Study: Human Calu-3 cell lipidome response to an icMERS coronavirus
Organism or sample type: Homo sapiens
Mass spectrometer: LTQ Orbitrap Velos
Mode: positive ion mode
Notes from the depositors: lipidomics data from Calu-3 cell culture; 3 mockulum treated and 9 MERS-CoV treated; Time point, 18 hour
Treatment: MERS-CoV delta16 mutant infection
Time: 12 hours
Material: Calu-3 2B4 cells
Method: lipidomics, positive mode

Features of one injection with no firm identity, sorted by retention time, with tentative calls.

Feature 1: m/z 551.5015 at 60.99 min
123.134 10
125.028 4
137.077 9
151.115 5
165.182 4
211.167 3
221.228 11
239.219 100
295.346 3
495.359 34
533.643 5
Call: Composition C35H67O4+; not identified further. This scan alone may not settle the call.

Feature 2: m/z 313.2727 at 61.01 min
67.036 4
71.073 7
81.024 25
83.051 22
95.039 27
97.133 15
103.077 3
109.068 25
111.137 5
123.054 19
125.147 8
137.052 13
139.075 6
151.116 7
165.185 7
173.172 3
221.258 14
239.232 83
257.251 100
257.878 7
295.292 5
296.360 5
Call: Tentative composition C19H37O3+. This scan alone may not settle the call.

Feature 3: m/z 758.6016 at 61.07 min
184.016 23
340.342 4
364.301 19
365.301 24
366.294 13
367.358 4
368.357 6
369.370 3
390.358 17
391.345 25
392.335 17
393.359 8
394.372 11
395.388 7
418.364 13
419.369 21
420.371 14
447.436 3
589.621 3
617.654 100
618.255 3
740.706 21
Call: Tentative composition C43H85NO7P+. This scan alone may not settle the call.

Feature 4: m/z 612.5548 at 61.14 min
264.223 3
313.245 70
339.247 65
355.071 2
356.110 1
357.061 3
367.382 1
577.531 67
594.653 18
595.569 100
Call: Composition C37H74NO5+; not identified further. This scan alone may not settle the call. Much of the strong signal is not assigned to this ion.

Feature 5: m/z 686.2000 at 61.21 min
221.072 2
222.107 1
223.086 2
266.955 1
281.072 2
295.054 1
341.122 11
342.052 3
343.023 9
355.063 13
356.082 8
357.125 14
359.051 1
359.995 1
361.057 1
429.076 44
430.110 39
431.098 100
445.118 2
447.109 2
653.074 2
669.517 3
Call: Reads as siloxane background ion. This scan alone may not settle the call. (p = 0.93)

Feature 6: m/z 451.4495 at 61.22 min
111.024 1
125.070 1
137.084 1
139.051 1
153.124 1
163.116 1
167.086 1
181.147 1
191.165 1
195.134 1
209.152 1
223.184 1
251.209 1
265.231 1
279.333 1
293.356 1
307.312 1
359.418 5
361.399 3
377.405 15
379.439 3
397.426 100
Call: Tentative composition C30H59O2+. This ion alone may not settle the call. Much of the strong signal is not assigned to this ion.

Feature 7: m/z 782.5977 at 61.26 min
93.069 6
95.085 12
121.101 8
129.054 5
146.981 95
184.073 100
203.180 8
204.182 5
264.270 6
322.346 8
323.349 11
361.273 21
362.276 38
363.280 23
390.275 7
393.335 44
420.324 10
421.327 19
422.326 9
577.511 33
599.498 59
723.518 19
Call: Fragments with one fitting formula: 129.054 C6H9O3+, 121.101 C9H13+, 95.085 C7H11+, 93.069 C7H9+.

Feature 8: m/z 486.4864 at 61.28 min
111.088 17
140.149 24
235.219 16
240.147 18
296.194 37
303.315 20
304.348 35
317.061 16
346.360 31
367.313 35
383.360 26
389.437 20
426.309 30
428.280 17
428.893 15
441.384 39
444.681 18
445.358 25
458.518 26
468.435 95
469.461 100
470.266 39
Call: Tentative composition C30H64NO3+.

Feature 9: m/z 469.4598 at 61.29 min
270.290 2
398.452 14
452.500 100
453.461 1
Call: Tentative composition C30H61O3+. This scan alone may not settle the call. Much of the strong signal is not assigned to this ion.

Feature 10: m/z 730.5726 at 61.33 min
339.288 21 C21H39O3+
364.275 16
367.337 5
392.326 100 C25H44O3+•
420.328 2
712.633 15
Call: Ion C41H81NO7P+, likely [M+H]+ of C41H80NO7P; structure open. (p = 0.86)

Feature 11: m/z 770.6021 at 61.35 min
95.085 2
97.101 2
109.101 2
125.000 3
146.982 70 C2H5NaO4P+
184.073 100
185.077 2
239.237 3
264.267 1
297.278 2
492.382 1
565.555 49 C37H73O3+
587.537 16
607.567 1
710.516 2
711.529 60 C39H77NaO7P+ loss of C3H9N
770.605 4 C42H86NNaO7P+ precursor
Call: Tentative composition C42H86NNaO7P+. (p = 0.81)

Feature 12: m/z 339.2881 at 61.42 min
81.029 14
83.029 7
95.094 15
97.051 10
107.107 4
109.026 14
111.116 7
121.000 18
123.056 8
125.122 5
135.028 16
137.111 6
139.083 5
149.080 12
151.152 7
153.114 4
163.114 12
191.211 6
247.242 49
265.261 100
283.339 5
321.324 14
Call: Tentative composition C21H39O3+.

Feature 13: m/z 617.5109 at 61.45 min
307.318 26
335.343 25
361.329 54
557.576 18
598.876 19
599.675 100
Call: Composition C37H70NaO5+; not identified further. This scan alone may not settle the call.

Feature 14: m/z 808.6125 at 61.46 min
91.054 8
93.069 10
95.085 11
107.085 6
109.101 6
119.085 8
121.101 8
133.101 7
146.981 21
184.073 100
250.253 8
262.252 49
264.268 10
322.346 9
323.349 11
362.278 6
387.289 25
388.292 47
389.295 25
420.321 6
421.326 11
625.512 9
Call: Fragments with one fitting formula: 133.101 C10H13+, 121.101 C9H13+, 119.085 C9H11+, 109.101 C8H13+, 107.085 C8H11+, 95.085 C7H11+, 93.069 C7H9+, 91.054 C7H7+.

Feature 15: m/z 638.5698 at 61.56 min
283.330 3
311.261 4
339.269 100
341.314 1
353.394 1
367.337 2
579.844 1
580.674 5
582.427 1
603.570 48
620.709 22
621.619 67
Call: Tentative composition C39H76NO5+. Much of the strong signal is not assigned to this ion.

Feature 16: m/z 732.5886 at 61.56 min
121.101 1
124.999 2
184.073 100 C5H15NO4P+
265.253 1
294.315 1
308.294 2
339.289 10 C21H39O3+
340.292 17
341.295 9
367.321 2
368.324 3
369.326 2
392.293 1
393.295 3
394.299 2
591.570 14 C39H75O3+ loss of C2H8NO4P
Call: Tentative composition C41H83NO7P+. (p = 0.81)

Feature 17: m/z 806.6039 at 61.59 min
322.373 2
361.300 5
387.317 34
392.409 2
420.346 100 C26H46NO3+
446.369 31
510.350 2
607.635 1
665.661 9
762.639 3
763.750 1
788.710 15
Call: Tentatively the lipid PE 42:4 (C47H86NO8P, [M+H-H2O]+). This scan alone may not settle the call. (p = 0.66)

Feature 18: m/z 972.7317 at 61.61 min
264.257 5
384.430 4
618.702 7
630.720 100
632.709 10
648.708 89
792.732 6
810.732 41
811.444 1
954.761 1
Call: Composition C54H102NO13+; not identified further. This scan alone may not settle the call.

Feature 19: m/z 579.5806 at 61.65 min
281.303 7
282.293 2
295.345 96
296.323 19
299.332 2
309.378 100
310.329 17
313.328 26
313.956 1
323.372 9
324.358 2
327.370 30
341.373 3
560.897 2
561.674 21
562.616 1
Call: Composition C37H75N2O2+; not identified further. This scan alone may not settle the call. Much of the strong signal is not assigned to this ion.

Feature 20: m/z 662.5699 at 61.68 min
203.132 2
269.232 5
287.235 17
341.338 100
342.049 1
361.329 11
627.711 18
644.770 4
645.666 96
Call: Tentative composition C41H76NO5+. This scan alone may not settle the call.

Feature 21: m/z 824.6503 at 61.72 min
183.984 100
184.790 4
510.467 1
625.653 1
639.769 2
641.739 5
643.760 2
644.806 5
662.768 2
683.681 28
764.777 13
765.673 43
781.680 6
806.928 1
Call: Tentative composition C48H91NO7P+. This scan alone may not settle the call. Much of the strong signal is not assigned to this ion.

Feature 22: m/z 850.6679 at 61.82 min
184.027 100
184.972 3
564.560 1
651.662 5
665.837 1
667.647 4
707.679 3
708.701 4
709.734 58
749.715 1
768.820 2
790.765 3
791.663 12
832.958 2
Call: Tentative composition C50H93NO7P+. This scan alone may not settle the call.
